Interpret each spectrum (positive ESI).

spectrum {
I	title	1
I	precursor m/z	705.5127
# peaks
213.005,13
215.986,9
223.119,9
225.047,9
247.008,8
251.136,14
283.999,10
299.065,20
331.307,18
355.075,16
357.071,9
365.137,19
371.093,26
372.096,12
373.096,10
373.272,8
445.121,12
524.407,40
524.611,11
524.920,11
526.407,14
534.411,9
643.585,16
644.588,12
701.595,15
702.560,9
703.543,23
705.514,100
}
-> Ion formula probably C36H74NaO11+. This ion alone may not settle the call. Observed at 337 s.

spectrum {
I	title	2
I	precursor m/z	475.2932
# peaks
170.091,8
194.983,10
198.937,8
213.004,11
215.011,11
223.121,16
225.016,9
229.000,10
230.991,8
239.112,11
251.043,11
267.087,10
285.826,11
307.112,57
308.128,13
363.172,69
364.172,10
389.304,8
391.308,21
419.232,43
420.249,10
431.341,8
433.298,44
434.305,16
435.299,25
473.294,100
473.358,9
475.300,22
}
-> The ion is C28H44O4P+. This scan alone may not settle the call. Observed at 338 s.

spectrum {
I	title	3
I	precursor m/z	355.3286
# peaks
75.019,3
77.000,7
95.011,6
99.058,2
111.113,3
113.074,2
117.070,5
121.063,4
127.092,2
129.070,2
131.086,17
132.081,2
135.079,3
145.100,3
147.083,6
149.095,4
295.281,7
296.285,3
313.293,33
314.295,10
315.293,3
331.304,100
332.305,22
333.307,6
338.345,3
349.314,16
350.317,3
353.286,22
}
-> Small ions: 131.086 C10H11+, 117.070 C9H9+. Formula: undetermined. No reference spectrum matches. Observed at 339 s.

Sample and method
Source: Homo sapiens
Instrument: maXis
Run type: standard
Title: DrugMetabolism
MassIVE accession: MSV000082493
